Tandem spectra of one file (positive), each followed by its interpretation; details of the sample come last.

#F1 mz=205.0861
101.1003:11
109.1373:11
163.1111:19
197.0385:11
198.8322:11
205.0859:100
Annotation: Best ion formula, uncertain: C12H13O3+. Observed at 1466 s.

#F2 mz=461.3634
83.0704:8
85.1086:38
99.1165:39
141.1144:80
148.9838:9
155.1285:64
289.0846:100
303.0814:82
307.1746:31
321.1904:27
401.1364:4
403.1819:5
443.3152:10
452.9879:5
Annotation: Best ion formula, uncertain: C29H49O4+. A better scan would help confirm this. Some main peaks are unassigned, so the spectrum may be mixed. Observed at 1468 s.

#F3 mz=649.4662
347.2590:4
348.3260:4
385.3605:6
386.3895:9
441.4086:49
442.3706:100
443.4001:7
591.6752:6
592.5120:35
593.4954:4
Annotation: Best ion formula, uncertain: C42H64O3P+. The selected precursor is its M+2 isotope peak. Observed at 1473 s.

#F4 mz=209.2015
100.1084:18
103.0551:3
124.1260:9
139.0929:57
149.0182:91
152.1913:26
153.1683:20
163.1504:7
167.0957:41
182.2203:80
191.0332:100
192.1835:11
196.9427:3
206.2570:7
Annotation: Composition C13H25N2+; not identified further. A better scan would help confirm this. Some main peaks are unassigned, so the spectrum may be mixed. Observed at 1477 s.

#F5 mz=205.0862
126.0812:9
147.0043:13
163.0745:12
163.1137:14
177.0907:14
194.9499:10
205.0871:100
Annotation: Best ion formula, uncertain: C12H13O3+. A better scan would help confirm this. Observed at 1477 s.

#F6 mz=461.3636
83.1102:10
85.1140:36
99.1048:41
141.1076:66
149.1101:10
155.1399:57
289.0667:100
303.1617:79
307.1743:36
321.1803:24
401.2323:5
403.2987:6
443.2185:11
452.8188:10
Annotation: Composition C29H49O4+; not identified further. A better scan would help confirm this. Some main peaks are unassigned, so the spectrum may be mixed. Observed at 1479 s.

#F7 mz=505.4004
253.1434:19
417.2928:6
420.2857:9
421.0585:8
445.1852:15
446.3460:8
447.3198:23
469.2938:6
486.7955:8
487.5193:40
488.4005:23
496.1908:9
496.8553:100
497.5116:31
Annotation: Best ion formula, uncertain: C30H53N2O4+. A better scan would help confirm this. Observed at 1488 s.

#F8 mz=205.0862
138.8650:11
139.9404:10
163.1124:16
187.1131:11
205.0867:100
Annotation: Best ion formula, uncertain: C12H13O3+. Observed at 1490 s.

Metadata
Acquired on: LTQ Velos ETD
Sample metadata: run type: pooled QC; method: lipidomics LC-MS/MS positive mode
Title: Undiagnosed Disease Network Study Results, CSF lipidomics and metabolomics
